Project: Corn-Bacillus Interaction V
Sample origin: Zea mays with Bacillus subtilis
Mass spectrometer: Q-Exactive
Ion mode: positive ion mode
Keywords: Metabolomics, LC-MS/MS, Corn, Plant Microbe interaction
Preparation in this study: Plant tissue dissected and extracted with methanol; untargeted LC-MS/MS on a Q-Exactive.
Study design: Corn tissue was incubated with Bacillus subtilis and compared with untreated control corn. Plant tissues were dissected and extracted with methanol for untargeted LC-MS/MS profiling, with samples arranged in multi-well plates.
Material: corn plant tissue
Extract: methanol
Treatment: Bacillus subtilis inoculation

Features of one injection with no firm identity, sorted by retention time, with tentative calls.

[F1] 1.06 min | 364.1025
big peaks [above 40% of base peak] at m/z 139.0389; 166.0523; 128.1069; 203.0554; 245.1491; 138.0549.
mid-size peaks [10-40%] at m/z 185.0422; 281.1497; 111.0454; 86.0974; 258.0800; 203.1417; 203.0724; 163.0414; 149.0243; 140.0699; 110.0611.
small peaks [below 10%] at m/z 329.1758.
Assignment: Tentative composition C17H18NO8+.

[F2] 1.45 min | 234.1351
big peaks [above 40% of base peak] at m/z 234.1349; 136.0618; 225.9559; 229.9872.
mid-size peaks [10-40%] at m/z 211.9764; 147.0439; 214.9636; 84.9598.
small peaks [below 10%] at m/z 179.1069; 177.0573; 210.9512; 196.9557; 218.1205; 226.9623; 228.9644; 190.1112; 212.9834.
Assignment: Tentative composition C10H20NO5+. This scan alone may not settle the call. Some main peaks are unassigned, so the spectrum may be mixed.

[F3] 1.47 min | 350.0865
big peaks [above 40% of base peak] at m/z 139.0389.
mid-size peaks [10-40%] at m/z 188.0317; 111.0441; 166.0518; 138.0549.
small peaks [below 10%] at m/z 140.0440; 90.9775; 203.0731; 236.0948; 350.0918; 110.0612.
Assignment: Tentative composition C14H17NNaO8+. This scan alone may not settle the call. Confidence 0.59.
Peak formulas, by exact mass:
- 111.0441 C6H7O2+
- 138.0549 C7H8NO2+
- 139.0389 C7H7O3+
- 188.0317 C8H7NNaO3+
Candidates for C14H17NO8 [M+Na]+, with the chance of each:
- HBOA + O-Hex, O=C1Nc2ccccc2OC1OC1OC(CO)C(O)C(O)C1O, p=0.18
- O=C1Oc2ccccc2NC1OC1OC(CO)C(O)C(O)C1O, p=0.03
- none of these, p=0.79

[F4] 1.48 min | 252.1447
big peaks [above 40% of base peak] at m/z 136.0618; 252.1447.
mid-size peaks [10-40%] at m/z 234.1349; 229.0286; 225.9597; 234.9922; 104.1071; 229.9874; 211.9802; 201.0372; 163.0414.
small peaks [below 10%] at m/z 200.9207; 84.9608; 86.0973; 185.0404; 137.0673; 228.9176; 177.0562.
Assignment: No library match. No formula scored well. Losses from the precursor: H2O to 234.1349. Low-mass fragments fit 104.1071 C5H14NO+, 86.0973 C5H12N+. Possible markers: 104.1071 (choline).

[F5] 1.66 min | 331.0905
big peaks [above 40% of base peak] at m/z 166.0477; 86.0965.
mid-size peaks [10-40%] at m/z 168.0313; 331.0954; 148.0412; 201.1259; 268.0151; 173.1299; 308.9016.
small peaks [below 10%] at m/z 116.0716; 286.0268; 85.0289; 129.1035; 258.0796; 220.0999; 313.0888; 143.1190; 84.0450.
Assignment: The ion at 166.0477 would be the monomer if this is a proton-bound dimer. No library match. No formula scored well. Low-mass fragments fit 116.0716 C5H10NO2+, 86.0965 C5H12N+, 85.0289 C4H5O2+, 84.0450 C4H6NO+. Possible markers: 86.0965 (leucine or isoleucine immonium).

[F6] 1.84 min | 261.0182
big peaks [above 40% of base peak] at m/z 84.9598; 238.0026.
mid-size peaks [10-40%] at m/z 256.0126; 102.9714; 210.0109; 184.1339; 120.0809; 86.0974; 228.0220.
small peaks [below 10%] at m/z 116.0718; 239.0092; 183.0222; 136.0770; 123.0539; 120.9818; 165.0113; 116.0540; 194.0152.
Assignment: Reads as calcium adduct ion (CaC10H9N2O4+). Confidence 0.55.

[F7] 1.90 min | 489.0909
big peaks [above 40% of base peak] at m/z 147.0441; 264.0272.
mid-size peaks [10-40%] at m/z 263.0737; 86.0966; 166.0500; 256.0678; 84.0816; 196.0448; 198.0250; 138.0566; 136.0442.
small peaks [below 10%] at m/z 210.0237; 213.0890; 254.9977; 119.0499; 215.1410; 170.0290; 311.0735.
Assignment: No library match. No formula scored well. Low-mass fragments fit 86.0966 C5H12N+, 84.0816 C5H10N+. Possible markers: 86.0966 (leucine or isoleucine immonium).

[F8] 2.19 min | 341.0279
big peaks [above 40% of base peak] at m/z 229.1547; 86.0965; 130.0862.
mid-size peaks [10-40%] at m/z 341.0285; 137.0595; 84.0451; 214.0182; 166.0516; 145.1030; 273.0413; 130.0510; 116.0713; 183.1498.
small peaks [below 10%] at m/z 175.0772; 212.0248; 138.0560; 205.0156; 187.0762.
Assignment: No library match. No formula scored well. Low-mass fragments fit 138.0560 C7H8NO2+, 116.0713 C5H10NO2+, 86.0965 C5H12N+, 84.0451 C4H6NO+. Possible markers: 86.0965 (leucine or isoleucine immonium), 84.0451 (glutamate or glutamine fragment).

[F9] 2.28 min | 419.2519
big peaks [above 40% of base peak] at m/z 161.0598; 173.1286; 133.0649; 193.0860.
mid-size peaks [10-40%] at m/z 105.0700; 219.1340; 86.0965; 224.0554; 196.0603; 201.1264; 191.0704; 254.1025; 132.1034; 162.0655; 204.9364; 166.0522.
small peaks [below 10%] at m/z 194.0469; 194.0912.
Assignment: C18H35N4O7+; most likely C18H34N4O7 as [M+H]+. No structure assigned. This scan alone may not settle the call. Confidence 0.81.
Peak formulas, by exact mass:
- 86.0965 C5H12N+
- 105.0700 C8H9+
- 133.0649 C9H9O+
- 161.0598 C10H9O2+
- 166.0522 C11H6N2+•
- 173.1286 C8H17N2O2+
- 191.0704 C11H11O3+
- 193.0860 C11H13O3+
- 196.0603 C9H10NO4+
- 219.1340 C9H19N2O4+
- 224.0554 C10H10NO5+

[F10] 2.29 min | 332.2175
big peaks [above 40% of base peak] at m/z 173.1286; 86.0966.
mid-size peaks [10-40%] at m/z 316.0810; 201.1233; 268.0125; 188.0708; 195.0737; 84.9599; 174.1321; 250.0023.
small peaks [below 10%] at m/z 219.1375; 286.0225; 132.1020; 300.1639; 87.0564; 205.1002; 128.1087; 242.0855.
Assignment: C15H30N3O5+; most likely C15H29N3O5 as [M+H]+. No structure assigned. Confidence 0.81.
Peak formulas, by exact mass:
- 86.0966 C5H12N+
- 132.1020 C6H14NO2+
- 173.1286 C8H17N2O2+
- 201.1233 C9H17N2O3+
- 219.1375 C14H19O2+
Candidates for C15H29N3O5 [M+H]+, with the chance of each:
- Ser-Leu-Leu, CC(C)CC(NC(=O)C(CC(C)C)NC(=O)C(N)CO)C(=O)O, p=0.16
- Ser-Ile-Ile, CCC(C)C(NC(=O)C(NC(=O)C(N)CO)C(C)CC)C(=O)O, p=0.10
- Thr-Val-Ile, CCC(C)C(NC(=O)C(NC(=O)C(N)C(C)O)C(C)C)C(=O)O, p=0.06
- Ser-Leu-Ile, CCC(C)C(NC(=O)C(CC(C)C)NC(=O)C(N)CO)C(=O)O, p=0.05
- Ile-Ser-Ile, CCC(C)C(N)C(=O)NC(CO)C(=O)NC(C(=O)O)C(C)CC, p=0.05
- none of these, p=0.58

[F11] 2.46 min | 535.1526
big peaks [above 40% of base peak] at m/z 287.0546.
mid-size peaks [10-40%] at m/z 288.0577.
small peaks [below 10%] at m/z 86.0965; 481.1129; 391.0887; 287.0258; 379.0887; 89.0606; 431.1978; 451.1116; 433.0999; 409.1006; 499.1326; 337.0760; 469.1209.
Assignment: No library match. Ranked ion formulas (unconfirmed): C22H28N2NaO12+ 0.12. Low-mass fragments fit 86.0965 C5H12N+.

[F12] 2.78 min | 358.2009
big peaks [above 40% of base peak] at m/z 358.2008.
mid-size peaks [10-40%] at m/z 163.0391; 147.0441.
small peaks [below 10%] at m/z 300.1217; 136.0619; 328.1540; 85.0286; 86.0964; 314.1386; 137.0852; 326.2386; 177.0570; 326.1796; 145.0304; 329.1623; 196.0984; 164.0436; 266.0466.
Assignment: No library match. No formula scored well. Low-mass fragments fit 86.0964 C5H12N+, 85.0286 C4H5O2+. Possible markers: 86.0964 (leucine or isoleucine immonium).

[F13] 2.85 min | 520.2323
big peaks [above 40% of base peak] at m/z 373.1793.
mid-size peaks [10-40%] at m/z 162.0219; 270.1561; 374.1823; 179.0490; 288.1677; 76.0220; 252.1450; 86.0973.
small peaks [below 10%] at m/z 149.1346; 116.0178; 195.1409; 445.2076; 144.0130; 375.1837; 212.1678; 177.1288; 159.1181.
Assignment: C22H38N3O9S+; most likely C22H37N3O9S as [M+H]+. No structure assigned. Class: Carboxylic acids and derivatives. Confidence 0.88.
Peak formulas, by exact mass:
- 76.0220 C2H6NS+
- 86.0973 C5H12N+
- 144.0130 CH6NO7+
- 162.0219 C5H8NO3S+
- 252.1450 C10H22NO6+
- 270.1561 C10H24NO7+
- 373.1793 C17H29N2O5S+

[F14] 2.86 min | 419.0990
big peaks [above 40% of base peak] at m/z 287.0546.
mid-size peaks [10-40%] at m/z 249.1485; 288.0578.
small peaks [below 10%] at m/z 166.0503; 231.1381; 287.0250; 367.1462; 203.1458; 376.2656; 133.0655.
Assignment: Tentative composition C20H19O10+. This scan alone may not settle the call. Confidence 0.86.
Peak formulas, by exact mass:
- 287.0546 C15H11O6+

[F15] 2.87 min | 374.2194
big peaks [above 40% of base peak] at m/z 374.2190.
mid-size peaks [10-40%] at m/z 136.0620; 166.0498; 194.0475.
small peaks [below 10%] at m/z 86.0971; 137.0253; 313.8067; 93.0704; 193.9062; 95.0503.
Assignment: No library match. No formula scored well. Low-mass fragments fit 93.0704 C7H9+, 86.0971 C5H12N+.
